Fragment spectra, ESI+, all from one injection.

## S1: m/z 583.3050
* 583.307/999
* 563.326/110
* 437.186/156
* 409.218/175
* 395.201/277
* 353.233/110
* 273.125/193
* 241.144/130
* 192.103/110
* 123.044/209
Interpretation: Ion formula probably C28H48NaO11+. Another ion of the same compound would help confirm this. (p = 0.66). RT 5.1 min.
Fragment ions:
- 583.307: C28H48NaO11+ (precursor)
- 409.218: C20H34NaO7+ loss of C8H14O4
- 395.201: C19H32NaO7+ loss of C9H16O4
- 353.233: C20H33O5+
- 241.144: C13H21O4+
- 123.044: C7H7O2+

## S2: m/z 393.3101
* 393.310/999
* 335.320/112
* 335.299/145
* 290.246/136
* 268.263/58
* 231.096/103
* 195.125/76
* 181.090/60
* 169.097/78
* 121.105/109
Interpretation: Ion formula probably C21H42N2NaO3+. Another ion of the same compound would help confirm this. RT 5.3 min.

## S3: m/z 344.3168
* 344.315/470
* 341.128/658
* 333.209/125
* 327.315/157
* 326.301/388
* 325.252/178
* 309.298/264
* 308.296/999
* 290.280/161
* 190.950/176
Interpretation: The ion is C20H42NO3+. Much of the strong signal is not assigned to this ion. RT 5.4 min.

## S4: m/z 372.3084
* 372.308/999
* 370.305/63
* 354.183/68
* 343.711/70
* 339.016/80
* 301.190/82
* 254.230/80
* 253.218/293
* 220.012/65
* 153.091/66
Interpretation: Ion formula probably C21H42NO4+. A better scan would help confirm this. RT 5.2 min.

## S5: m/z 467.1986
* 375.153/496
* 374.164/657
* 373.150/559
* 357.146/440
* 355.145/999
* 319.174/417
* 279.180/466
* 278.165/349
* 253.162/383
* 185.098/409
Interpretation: Tentatively Clobetasol propionate, CCC(=O)OC1(C(=O)CCl)C(C)CC2C3CCC4=CC(=O)C=CC4(C)C3(F)C(O)CC21C (C25H32ClFO5, [M+H]+). Class: Steroids and steroid derivatives. (p = 0.58). RT 5.6 min.
Fragment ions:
- 357.146: C18H26ClO5+ loss of C7H7F
- 185.098: C10H14FO2+
Candidates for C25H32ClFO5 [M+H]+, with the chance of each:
- 64% Clobetasol propionate, CCC(=O)OC1(C(=O)CCl)C(C)CC2C3CCC4=CC(=O)C=CC4(C)C3(F)C(O)CC21C
- 4% CCC(=O)OC1(C(=O)CCl)C(C)CC2C3CCC4=CC(O)=CC(=O)C4(C)C3(F)CCC21C
- 4% CCC(=O)OC1(C(=O)CCl)C(C)CC2C3C(F)CC4=CC(=O)C=CC4(C)C3C(O)CC21C
- 28% not listed

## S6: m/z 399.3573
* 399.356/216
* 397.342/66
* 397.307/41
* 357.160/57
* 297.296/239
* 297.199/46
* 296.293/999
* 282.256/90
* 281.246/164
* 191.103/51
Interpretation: [M+H]+ of C23H46N2O3; probably pendecamaine, CCCCCCCCCCCCCCCC(=O)NCCC[N+](C)(C)CC(=O)[O-] or a near isomer. A better scan would help confirm this. (p = 0.76). RT 5.8 min.
Fragment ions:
- 399.356: C23H47N2O3+ (precursor)
- 296.293: C19H38NO+ loss of C4H9NO2
- 281.246: C18H33O2+ loss of C5H14N2O
Candidates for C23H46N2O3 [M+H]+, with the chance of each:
- 76% pendecamaine, CCCCCCCCCCCCCCCC(=O)NCCC[N+](C)(C)CC(=O)[O-]
- 24% not listed

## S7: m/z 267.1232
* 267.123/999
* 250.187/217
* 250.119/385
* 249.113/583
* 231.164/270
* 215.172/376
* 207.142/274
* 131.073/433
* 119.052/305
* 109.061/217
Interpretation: The ion is C14H19O5+. A better scan would help confirm this. Much of the strong signal is not assigned to this ion. RT 5.1 min.

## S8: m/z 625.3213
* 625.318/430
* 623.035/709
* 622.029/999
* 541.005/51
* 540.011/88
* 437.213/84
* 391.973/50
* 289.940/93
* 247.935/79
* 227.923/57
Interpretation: Ion formula probably C30H50NaO12+. A better scan would help confirm this. Much of the strong signal is not assigned to this ion. RT 5.3 min.

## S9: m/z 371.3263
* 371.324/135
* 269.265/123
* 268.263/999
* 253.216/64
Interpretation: Ion formula probably C21H43N2O3+. (p = 0.77). RT 5.3 min.
Fragment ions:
- 371.324: C21H43N2O3+ (precursor)
- 268.263: C17H34NO+ loss of C4H9NO2
- 253.216: C16H29O2+ loss of C5H14N2O

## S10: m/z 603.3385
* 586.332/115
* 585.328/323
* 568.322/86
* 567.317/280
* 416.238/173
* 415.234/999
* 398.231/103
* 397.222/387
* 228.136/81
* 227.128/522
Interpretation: Ion formula probably C30H51O12+. RT 5.3 min.
Fragment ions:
- 585.328: C30H49O11+ loss of H2O
- 567.317: C30H47O10+ loss of 2 H2O
- 415.234: C21H35O8+ loss of C9H16O4
- 398.231: C21H34O7+•
- 397.222: C21H33O7+
- 227.128: C12H19O4+

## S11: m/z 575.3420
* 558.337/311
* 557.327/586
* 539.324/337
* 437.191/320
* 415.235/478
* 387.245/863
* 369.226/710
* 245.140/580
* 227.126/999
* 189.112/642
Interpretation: The ion is C29H51O11+. A better scan would help confirm this. RT 5.2 min.

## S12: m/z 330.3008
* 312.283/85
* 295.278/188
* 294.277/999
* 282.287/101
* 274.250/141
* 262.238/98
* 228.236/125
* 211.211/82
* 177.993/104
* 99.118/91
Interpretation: The ion is C19H40NO3+. A better scan would help confirm this. (p = 0.94). RT 5.2 min.
Fragment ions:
- 294.277: C19H36NO+ loss of 2 H2O
- 262.238: C14H32NO3+ loss of C5H8
- 99.118: C7H15+

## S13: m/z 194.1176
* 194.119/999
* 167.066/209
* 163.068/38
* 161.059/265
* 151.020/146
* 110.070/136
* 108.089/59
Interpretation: Ion formula probably C11H16NO2+. RT 5.6 min.

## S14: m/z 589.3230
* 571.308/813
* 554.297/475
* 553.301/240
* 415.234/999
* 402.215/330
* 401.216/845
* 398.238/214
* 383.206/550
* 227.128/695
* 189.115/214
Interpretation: Ion formula probably C29H49O12+. RT 5.1 min.
Fragment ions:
- 571.308: C29H47O11+ loss of H2O
- 553.301: C29H45O10+ loss of 2 H2O
- 415.234: C21H35O8+ loss of C8H14O4
- 401.216: C20H33O8+ loss of C9H16O4
- 383.206: C20H31O7+
- 227.128: C12H19O4+

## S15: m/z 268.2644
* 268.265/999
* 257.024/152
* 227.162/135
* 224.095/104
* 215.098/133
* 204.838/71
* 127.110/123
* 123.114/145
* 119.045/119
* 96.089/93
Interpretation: The ion is C17H34NO+. A better scan would help confirm this. RT 5.2 min.

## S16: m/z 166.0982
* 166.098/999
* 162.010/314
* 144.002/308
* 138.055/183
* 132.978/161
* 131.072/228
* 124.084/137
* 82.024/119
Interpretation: Ion formula probably C8H12N3O+. A better scan would help confirm this. RT 5.6 min.

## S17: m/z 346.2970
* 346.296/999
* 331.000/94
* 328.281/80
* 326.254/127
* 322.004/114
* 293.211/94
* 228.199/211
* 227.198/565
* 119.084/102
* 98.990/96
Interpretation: Ion formula probably C19H40NO4+. A better scan would help confirm this. RT 5.0 min.

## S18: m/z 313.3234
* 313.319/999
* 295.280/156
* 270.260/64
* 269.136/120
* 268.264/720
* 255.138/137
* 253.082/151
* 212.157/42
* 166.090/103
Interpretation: Ion C19H41N2O+, likely [M+H]+ of C19H40N2O; structure open. A better scan would help confirm this. (p = 0.76). RT 5.3 min.
Fragment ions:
- 313.319: C19H41N2O+ (precursor)
- 268.264: C17H34NO+ loss of C2H7N
Candidates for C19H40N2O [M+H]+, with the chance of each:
- 34% N-[3-(dimethylamino)propyl]tetradecanamide, CCCCCCCCCCCCCC(=O)NCCCN(C)C
- 8% N-[2-(dimethylamino)ethyl]pentadecanamide, CCCCCCCCCCCCCCC(=O)NCCN(C)C
- 3% N-[3-(dimethylamino)propyl]-2-hexyloctanamide, CCCCCCC(CCCCCC)C(=O)NCCCN(C)C
- 3% N-[2-(dimethylamino)ethyl]-N-methyltetradecanamide, CCCCCCCCCCCCCC(=O)N(C)CCN(C)C
- 52% not listed

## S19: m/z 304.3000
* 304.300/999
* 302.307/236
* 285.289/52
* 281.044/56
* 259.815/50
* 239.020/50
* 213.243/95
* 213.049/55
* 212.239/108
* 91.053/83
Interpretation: The ion is C21H38N+. RT 5.7 min.

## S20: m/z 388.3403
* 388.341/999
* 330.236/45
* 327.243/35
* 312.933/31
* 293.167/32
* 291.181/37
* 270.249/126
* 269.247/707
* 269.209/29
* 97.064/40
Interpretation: The ion is C22H46NO4+. A better scan would help confirm this. (p = 0.95). RT 5.8 min.
Fragment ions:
- 388.341: C22H46NO4+ (precursor)
- 269.247: C17H33O2+ loss of C5H13NO2
- 97.064: C6H9O+

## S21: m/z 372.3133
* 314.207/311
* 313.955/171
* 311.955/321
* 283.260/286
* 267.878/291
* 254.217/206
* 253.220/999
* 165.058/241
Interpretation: Ion formula probably C21H42NO4+. A better scan would help confirm this. Much of the strong signal is not assigned to this ion. RT 5.2 min.

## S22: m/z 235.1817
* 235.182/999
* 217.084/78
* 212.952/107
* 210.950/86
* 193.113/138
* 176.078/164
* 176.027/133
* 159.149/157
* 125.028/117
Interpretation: Ion formula probably C14H23N2O+. A better scan would help confirm this. RT 5.6 min.

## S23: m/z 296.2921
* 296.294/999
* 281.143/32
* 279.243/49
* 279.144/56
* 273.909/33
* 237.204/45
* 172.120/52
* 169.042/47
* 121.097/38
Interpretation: Ion formula probably C19H38NO+. A better scan would help confirm this. RT 5.9 min.

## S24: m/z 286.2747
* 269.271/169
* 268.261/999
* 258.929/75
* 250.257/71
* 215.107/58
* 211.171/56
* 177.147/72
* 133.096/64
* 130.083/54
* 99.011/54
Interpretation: The ion is C17H36NO2+. A better scan would help confirm this. (p = 0.96). RT 5.3 min.
Fragment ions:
- 268.261: C17H34NO+ loss of H2O

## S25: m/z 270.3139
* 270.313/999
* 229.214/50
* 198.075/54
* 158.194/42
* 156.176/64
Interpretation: Ion formula probably C18H40N+. A better scan would help confirm this. RT 5.5 min.

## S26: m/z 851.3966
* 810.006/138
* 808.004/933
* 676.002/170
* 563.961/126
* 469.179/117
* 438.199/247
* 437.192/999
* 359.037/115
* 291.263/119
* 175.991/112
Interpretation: Ion formula probably C48H60NaO12+. A better scan would help confirm this. RT 5.3 min.

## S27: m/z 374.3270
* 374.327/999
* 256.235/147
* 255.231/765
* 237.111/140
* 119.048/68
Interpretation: [M]+ of C21H44NO4; a weak lead is bis(2-hydroxyethyl)-methyl-(2-tetradecanoyloxyethyl)azanium, CCCCCCCCCCCCCC(=O)OCC[N+](C)(CCO)CCO or something close to it. (p = 0.57). RT 5.5 min.
Fragment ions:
- 374.327: C21H44NO4+ (precursor)
- 255.231: C16H31O2+ loss of C5H13NO2
- 119.048: C8H7O+
Candidates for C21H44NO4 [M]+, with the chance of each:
- 57% bis(2-hydroxyethyl)-methyl-(2-tetradecanoyloxyethyl)azanium, CCCCCCCCCCCCCC(=O)OCC[N+](C)(CCO)CCO
- 43% not listed

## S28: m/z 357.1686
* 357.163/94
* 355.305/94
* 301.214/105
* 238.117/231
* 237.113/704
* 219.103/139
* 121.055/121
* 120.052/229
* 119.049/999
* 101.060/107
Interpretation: Ion formula probably C21H25O5+. A better scan would help confirm this. (p = 0.72). RT 5.5 min.
Fragment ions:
- 237.113: C13H17O4+ loss of C8H8O
- 119.049: C8H7O+
- 101.060: C5H9O2+

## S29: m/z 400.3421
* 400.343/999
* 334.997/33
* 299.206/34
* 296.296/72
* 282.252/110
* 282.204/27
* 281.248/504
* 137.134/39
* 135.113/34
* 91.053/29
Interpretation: Ion formula probably C23H46NO4+. A better scan would help confirm this. (p = 0.88). RT 5.7 min.
Fragment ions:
- 400.343: C23H46NO4+ (precursor)
- 296.296: C19H38NO+ loss of C4H8O3
- 281.248: C18H33O2+ loss of C5H13NO2
- 91.053: C7H7+

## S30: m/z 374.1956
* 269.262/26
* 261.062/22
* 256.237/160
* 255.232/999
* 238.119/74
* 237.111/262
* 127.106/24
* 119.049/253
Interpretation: Ion formula probably C21H28NO5+. A better scan would help confirm this. RT 5.5 min.

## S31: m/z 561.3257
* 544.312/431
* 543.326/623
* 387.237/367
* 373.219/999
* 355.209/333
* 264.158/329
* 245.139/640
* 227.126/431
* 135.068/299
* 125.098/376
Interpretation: The ion is C28H49O11+. A better scan would help confirm this. RT 5.1 min.

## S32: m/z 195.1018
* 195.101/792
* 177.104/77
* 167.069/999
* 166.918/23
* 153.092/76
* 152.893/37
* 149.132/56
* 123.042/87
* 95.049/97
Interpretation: Ion C11H15O3+, likely [M+H]+ of C11H14O3; structure open. (p = 0.81). RT 5.2 min.
Fragment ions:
- 195.101: C11H15O3+ (precursor)
- 167.069: C9H11O3+ loss of C2H4
- 153.092: C9H13O2+ loss of C2H2O
- 95.049: C6H7O+ loss of C5H8O2
Candidates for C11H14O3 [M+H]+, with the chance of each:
- 14% CCOc1cc2c(OC)cc1CCO2
- 5% 1-(5-ethoxy-2-methoxyphenyl)ethanone, CCOc1ccc(OC)c(C(C)=O)c1
- 4% 3,5-dimethoxy-4-prop-2-enylphenol, C=CCc1c(OC)cc(O)cc1OC
- 77% not listed

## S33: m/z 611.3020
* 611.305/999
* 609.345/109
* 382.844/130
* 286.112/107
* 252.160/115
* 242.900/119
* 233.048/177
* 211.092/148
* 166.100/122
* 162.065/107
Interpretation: Ion formula probably C29H48NaO12+. A better scan would help confirm this. RT 5.1 min.

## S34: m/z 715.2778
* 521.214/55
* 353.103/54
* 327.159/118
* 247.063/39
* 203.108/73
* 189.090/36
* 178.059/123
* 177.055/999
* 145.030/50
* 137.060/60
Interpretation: Likely COc1cc(C=CC(=O)OCC(Cc2ccc(O)c(OC)c2)C(COC(=O)C=Cc2ccc(O)c(OC)c2)Cc2ccc(O)c(OC)c2)ccc1O (C40H42O12, [M+H]+). Class: Dibenzylbutane lignans. (p = 0.71). RT 5.3 min.
Fragment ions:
- 353.103: C20H17O6+
- 327.159: C20H23O4+
- 203.108: C13H15O2+
- 177.055: C10H9O3+ feruloyl acylium
- 137.060: C8H9O2+
Candidates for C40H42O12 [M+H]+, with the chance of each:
- 71% COc1cc(C=CC(=O)OCC(Cc2ccc(O)c(OC)c2)C(COC(=O)C=Cc2ccc(O)c(OC)c2)Cc2ccc(O)c(OC)c2)ccc1O
- 4% COc1ccc(C=CC(=O)OCC(Cc2ccc(O)c(OC)c2)C(COC(=O)C=Cc2ccc(O)c(OC)c2)Cc2ccc(O)c(OC)c2)cc1O
- 25% not listed

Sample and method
Organism: Homo sapiens
Mass spectrometer: maXis
Study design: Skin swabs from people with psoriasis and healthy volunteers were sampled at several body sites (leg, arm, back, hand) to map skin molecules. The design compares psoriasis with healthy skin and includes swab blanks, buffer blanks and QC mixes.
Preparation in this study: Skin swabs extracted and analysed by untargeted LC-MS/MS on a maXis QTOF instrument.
Clinical group: healthy
Material: skin swab
Title: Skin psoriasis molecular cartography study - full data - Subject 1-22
